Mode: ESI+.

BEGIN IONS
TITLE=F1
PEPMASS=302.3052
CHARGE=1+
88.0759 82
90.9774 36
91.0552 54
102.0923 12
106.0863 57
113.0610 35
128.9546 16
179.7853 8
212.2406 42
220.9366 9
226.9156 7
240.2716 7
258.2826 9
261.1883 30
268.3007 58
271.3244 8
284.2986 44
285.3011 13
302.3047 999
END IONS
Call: Composition C18H40NO2+; not identified further. A better scan would help confirm this. Retention 5.0 min.

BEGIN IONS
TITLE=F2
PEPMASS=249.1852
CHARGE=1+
81.0700 20
124.0870 22
125.0907 24
133.0648 34 C9H9O+
137.0597 94 C8H9O2+
193.1224 655 C12H17O2+ (*c1cc(C(C)=O)cc(C(C)(C)C)c1O)
194.1256 110
249.1849 999 C16H25O2+ (precursor)
END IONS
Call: [M+H]+ of C16H24O2, probably 3',5'-Bis(tert-butyl)-4'-hydroxyacetophenone, CC(=O)c1cc(C(C)(C)C)c(O)c(C(C)(C)C)c1. Confidence 0.86. Retention 5.2 min.
Structure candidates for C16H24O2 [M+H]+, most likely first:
  0.86 3',5'-Bis(tert-butyl)-4'-hydroxyacetophenone, CC(=O)c1cc(C(C)(C)C)c(O)c(C(C)(C)C)c1
  0.04 1-(3,5-dibutyl-4-hydroxyphenyl)ethanone, CCCCc1cc(C(C)=O)cc(CCCC)c1O
  0.10 other

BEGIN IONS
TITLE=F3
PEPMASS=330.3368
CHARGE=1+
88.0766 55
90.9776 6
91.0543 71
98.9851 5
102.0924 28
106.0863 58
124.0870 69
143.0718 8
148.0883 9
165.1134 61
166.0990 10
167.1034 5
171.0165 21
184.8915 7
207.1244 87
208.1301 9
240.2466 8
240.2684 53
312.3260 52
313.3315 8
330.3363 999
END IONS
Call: Composition C20H44NO2+; not identified further. A better scan would help confirm this. Retention 5.2 min.

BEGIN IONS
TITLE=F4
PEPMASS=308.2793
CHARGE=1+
81.0707 76 C6H9+
85.1017 194 C6H13+
89.0598 999
90.9775 83
95.0862 145 C7H11+
101.0610 55
133.0875 323
151.0966 761 C6H15O4+
220.9074 160
255.7235 62
257.9991 59
269.2118 266
291.2563 132
END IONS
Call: [M+NH4]+ of C16H34O4; a weak lead is 2-[2-(2-decoxyethoxy)ethoxy]ethanol, CCCCCCCCCCOCCOCCOCCO or something close to it. Confidence 0.54. Retention 5.2 min.
Structure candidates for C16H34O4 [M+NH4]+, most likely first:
  0.54 2-[2-(2-decoxyethoxy)ethoxy]ethanol, CCCCCCCCCCOCCOCCOCCO
  0.11 2-[2-[2-(8-methylnonoxy)ethoxy]ethoxy]ethanol, CC(C)CCCCCCCOCCOCCOCCO
  0.35 other

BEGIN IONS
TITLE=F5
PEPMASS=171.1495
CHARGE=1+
83.0857 137 C6H11+
88.9535 40
89.0711 744 C3H9N2O+
100.1126 25
122.0193 53
148.9785 36
149.9408 53
150.0145 92
171.1493 999 C9H19N2O+ (precursor)
END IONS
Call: C9H19N2O+; most likely C9H18N2O as [M+H]+. No structure assigned. A better scan would help confirm this. Confidence 0.87. Retention 5.1 min.
Structure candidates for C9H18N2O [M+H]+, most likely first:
  0.11 1-Cyclohexyl-3-ethylurea, CCNC(=O)NC1CCCCC1
  0.89 other

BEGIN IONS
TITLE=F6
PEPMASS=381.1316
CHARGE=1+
78.0533 60
89.0606 316 C4H9O2+
129.9890 58 C4H2O5+•
133.0867 120 C6H13O3+
323.1617 103
365.2939 60
381.1314 999 C20H22NaO6+ (precursor)
END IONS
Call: Tentative composition C20H22NaO6+. A better scan would help confirm this. Confidence 0.73. Retention 5.0 min.

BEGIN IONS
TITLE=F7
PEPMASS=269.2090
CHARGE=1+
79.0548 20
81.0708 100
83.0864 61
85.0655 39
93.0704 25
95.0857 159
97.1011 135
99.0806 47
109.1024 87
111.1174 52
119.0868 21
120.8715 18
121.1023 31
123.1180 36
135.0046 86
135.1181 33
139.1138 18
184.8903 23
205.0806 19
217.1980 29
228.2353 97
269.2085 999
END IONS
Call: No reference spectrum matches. No formula scored well. Retention 5.2 min.

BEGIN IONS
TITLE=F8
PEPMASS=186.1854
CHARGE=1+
81.0703 13
83.0864 60 C6H11+
84.9598 149
88.0217 239
102.9712 19
104.0712 14
116.1071 596 C6H14NO+
116.9524 20
117.1114 21
117.9604 12
118.9683 20
119.9759 32
121.9675 16
124.0878 22
134.9640 18
164.9855 55
186.1854 999 C11H24NO+ (precursor)
END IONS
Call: C11H24NO+; most likely C11H23NO as [M+H]+. No structure assigned. Confidence 0.71. Retention 4.9 min.
Structure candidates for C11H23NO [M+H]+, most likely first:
  0.06 N-[(2S)-2-methylbutyl]hexanamide, CCCCCC(=O)NCC(C)CC
  0.06 CCC(C)CNC(=O)C(C)C(C)C (in silico)
  0.04 3-methyl-N-(2-methylbutyl)pentanamide, CCC(C)CNC(=O)CC(C)CC
  0.04 4-methyl-N-(2-methylbutyl)pentanamide, CCC(C)CNC(=O)CCC(C)C
  0.03 N-pentylhexanamide, CCCCCNC(=O)CCCCC
  0.77 other

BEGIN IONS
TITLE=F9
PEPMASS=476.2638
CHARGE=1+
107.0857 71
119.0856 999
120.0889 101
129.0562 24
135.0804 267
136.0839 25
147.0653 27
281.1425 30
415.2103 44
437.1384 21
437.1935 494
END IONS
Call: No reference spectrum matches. No formula scored well. Retention 4.8 min.

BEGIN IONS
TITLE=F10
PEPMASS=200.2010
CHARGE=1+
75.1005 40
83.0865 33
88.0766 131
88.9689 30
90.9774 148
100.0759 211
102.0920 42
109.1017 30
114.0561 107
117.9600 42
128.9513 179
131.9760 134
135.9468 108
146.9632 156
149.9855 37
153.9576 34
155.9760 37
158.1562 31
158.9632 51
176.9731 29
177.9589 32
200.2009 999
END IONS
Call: C12H26NO+; most likely C12H25NO as [M+H]+. No structure assigned. Retention 5.1 min.

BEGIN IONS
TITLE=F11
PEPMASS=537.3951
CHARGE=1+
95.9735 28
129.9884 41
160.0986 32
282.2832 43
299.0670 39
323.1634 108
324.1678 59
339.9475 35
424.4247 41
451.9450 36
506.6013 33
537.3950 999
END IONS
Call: Tentative composition C35H53O4+. Retention 5.0 min.

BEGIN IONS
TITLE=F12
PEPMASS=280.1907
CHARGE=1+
81.0707 9
82.9455 8
83.0864 10
90.9773 11
95.0865 35 C7H11+
97.1014 7
109.1023 36
121.1023 8
123.1182 8
136.1140 7
137.0975 11
149.0244 7
165.0928 14
178.1234 7
195.0910 9
210.9246 9
224.1283 336 C12H18NO3+
225.1322 49
271.1812 7
280.1904 999 C16H26NO3+ (precursor)
END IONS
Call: Composition C16H26NO3+; not identified further. A better scan would help confirm this. Confidence 0.97. Retention 5.2 min.

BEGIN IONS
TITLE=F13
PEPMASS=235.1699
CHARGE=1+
123.0441 13 C7H7O2+
172.9800 8
177.0548 14
178.0527 10
179.0849 9
179.1068 249 C11H15O2+
180.1100 40
196.0606 13
235.1694 999 C15H23O2+ (precursor)
END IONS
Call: C15H23O2+; most likely C15H22O2 as [M+H]+. No structure assigned. A better scan would help confirm this. Confidence 0.75. Retention 5.2 min.

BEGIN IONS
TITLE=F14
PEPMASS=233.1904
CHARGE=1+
88.0220 5
110.0721 6
124.0884 22
165.0655 6
170.9593 12
179.1091 13
193.1335 8
217.1592 124 C15H21O+
218.1631 27
233.1901 999 C16H25O+ (precursor)
END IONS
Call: Tentative composition C16H25O+. Confidence 0.52. Retention 5.0 min.
Structure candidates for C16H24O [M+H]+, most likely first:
  0.17 1-(3,5-ditert-butylphenyl)ethanone, CC(=O)c1cc(C(C)(C)C)cc(C(C)(C)C)c1
  0.83 other

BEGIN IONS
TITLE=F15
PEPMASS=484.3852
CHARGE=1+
85.1013 221 C6H13+
89.0598 999 C4H9O2+
90.0635 46
93.9074 27
94.0208 32
116.1139 31
117.0920 37
118.0107 30
128.9549 51
133.0860 568 C6H13O3+
177.1143 124 C11H15NO+•
185.1926 58
229.2186 42
273.2458 56
283.1804 33
327.2074 48
439.8499 57
467.3670 150
END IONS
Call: [M+NH4]+ of C24H50O8; a weak lead is CCCCCCCCCCOCCOCCOCCOCCOCCOCCOCCO or something close to it. Class: Organooxygen compounds. A better scan would help confirm this. Confidence 0.62. Retention 5.2 min.
Structure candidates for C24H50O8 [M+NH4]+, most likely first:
  0.62 CCCCCCCCCCOCCOCCOCCOCCOCCOCCOCCO
  0.03 CC(C)CCCCCCCOCCOCCOCCOCCOCCOCCOCCO
  0.35 other

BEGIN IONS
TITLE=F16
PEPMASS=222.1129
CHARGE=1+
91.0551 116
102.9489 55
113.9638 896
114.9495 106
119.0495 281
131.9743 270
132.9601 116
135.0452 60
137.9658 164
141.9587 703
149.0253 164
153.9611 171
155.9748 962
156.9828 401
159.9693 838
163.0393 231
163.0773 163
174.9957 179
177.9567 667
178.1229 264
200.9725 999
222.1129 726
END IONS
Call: Tentative composition C12H16NO3+. This spectrum alone may not be enough to confirm it. Some main peaks are unassigned, so the spectrum may be mixed. Retention 5.0 min.

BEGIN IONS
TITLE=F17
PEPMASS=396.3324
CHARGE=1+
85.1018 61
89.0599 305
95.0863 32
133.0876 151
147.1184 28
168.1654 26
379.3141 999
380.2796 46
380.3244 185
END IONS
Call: Composition C20H46NO6+; not identified further. A better scan would help confirm this. Some main peaks are unassigned, so the spectrum may be mixed. Retention 5.2 min.

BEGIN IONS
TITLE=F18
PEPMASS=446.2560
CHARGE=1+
107.0868 83
111.0448 21
119.0856 999 C9H11+
120.0889 127
129.0556 21
133.0661 26
135.0805 268 C9H11O+
136.0850 27
147.0679 24
281.1404 22
END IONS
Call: C25H36NO6+; most likely C25H32O6 as [M+NH4]+. No structure assigned. Confidence 0.89. Retention 4.8 min.
Structure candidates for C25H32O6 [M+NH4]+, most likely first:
  0.13 Cc1ccc(C2OC(C(O)CO)C3OC(c4ccc(C)c(C)c4)OC(C)C3O2)cc1C
  0.09 Cc1ccc(C2OC3COC(c4ccc(C(C)C)cc4)OC3C(C(O)CO)O2)cc1C
  0.05 Cc1ccc(C2OCC3OC(c4ccc(C(C)C)cc4)OC(C(O)CO)C3O2)cc1C
  0.73 other

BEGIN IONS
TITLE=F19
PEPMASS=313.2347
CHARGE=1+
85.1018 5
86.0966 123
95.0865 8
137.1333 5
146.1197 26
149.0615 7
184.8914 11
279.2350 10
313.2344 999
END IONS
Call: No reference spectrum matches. No formula scored well. Retention 5.2 min.

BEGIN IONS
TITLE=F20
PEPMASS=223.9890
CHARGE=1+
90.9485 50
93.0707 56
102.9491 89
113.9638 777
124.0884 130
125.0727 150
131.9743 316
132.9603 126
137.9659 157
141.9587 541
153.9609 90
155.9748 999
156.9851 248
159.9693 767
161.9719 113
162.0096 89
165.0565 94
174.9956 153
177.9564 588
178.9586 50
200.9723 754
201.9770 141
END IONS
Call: Likely inorganic or metal-containing ion. Confidence 0.80. Retention 5.1 min.

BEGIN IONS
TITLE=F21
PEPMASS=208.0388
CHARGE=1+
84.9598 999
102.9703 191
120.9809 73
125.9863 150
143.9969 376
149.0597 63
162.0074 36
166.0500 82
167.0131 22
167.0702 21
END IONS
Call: Likely calcium adduct ion: CaC7H10N3O2+. Confidence 0.80. Retention 4.9 min.

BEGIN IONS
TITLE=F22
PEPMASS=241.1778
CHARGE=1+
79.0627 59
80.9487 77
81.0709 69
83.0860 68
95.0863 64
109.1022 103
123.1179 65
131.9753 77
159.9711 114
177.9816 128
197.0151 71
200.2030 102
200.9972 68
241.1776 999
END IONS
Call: Tentative composition C12H26NaO3+. Another ion of the same compound would help confirm this. Retention 5.0 min.

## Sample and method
Organism or sample type: Zea mays
Acquired on: Q-Exactive
Preparation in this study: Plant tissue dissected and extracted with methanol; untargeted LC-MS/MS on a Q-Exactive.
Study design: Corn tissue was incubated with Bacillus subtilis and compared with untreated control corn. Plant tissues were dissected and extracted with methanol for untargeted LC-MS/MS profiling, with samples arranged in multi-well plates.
Extract: methanol
Treatment: untreated control
Material: corn plant tissue
Data set: Corn-Bacillus Interaction V
MassIVE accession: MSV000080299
